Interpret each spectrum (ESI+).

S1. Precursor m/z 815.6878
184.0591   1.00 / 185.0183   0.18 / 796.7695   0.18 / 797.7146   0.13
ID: Tentative composition C47H94N2O6P+. What was isolated is the M+2 isotope of that ion. RT 1376 s.

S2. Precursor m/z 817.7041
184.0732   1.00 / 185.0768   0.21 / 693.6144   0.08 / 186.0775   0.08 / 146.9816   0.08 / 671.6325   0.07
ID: Tentative composition C47H96N2O6P+. What was isolated is the M+2 isotope of that ion. Estimated probability 0.63. RT 1434 s.

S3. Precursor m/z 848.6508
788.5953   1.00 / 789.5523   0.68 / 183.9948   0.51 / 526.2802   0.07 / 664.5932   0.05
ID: C50H91NO7P+; most likely C50H90NO7P as [M+H]+. No structure assigned. This scan alone may not settle the call. Estimated probability 0.75. RT 1360 s.

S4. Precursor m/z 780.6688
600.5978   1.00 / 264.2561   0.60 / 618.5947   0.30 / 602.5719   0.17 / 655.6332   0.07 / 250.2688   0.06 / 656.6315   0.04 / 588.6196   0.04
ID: The ion is C47H90NO7+. This scan alone may not settle the call. RT 1432 s.

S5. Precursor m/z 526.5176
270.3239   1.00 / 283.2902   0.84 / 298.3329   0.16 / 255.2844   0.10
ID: The ion is C33H68NO3+. This scan alone may not settle the call. RT 1363 s.

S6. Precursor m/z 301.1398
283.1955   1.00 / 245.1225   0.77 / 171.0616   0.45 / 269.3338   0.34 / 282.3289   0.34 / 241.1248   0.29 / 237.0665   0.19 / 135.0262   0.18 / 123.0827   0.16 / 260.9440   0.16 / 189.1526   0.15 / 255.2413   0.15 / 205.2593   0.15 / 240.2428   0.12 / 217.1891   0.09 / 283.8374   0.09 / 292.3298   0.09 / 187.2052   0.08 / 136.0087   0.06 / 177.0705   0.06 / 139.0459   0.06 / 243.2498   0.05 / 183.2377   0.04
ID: Tentative composition C16H22NaO4+. This scan alone may not settle the call. RT 1409 s.

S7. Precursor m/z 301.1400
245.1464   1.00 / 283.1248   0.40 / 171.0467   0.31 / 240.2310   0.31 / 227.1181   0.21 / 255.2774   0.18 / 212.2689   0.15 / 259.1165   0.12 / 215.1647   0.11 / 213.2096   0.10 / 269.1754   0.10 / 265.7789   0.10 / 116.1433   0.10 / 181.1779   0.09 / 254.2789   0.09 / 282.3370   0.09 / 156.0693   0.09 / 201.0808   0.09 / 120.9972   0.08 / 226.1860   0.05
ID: Tentative composition C16H22NaO4+. This scan alone may not settle the call. RT 1446 s.

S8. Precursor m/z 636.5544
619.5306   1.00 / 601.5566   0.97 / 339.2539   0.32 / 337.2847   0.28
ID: C39H74NO5+; most likely C39H70O5 as [M+NH4]+. No structure assigned. Class: Glycerolipids. Estimated probability 0.79. RT 1346 s.

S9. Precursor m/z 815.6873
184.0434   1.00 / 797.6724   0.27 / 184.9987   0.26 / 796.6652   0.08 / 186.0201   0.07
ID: A weak lead: SM 42:2;O2, C47H93N2O6P, [M+H]+. What was isolated is the M+2 isotope of that ion. Estimated probability 0.54. RT 1386 s.

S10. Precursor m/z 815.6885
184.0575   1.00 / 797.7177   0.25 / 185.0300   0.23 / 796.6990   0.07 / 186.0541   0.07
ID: Tentative composition C47H94N2O6P+. What was isolated is the M+2 isotope of that ion. RT 1396 s.

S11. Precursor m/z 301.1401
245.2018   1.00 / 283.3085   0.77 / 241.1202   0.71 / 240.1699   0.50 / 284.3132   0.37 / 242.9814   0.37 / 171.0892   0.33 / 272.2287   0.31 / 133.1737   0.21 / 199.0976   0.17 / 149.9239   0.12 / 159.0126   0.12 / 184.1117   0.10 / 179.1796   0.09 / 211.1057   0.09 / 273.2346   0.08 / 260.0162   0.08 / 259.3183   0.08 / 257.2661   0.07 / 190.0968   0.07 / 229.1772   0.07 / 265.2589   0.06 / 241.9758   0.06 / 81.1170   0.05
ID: Tentative composition C16H22NaO4+. This scan alone may not settle the call. RT 1358 s.

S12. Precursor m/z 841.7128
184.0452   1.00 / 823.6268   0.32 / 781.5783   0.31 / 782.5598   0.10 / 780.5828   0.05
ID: The ion is C49H98N2O6P+. This scan alone may not settle the call. RT 1438 s.

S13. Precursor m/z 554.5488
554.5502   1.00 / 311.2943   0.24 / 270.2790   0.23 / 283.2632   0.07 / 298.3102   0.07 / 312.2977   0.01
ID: Tentative composition C35H72NO3+. This scan alone may not settle the call. Estimated probability 0.89. RT 1447 s.

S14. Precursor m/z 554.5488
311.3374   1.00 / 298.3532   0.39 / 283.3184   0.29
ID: Tentative composition C35H72NO3+. This scan alone may not settle the call. RT 1431 s.

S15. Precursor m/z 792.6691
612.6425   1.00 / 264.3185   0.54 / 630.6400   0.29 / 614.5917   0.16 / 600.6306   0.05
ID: A weak lead: HexCer 42:2;O2, C48H91NO8, [M+H-H2O]+. This scan alone may not settle the call. Estimated probability 0.65. RT 1399 s.

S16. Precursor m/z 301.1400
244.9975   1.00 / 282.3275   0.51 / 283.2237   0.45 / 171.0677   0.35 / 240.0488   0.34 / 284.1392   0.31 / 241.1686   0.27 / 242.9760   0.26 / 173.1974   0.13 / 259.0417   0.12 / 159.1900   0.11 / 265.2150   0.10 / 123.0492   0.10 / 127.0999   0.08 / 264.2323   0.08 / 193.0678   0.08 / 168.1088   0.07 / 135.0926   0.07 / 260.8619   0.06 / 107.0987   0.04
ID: Tentative composition C16H22NaO4+. This scan alone may not settle the call. RT 1429 s.

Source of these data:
Sample origin: Homo sapiens
Material: plasma
Extract: modified Folch chloroform/methanol
Method: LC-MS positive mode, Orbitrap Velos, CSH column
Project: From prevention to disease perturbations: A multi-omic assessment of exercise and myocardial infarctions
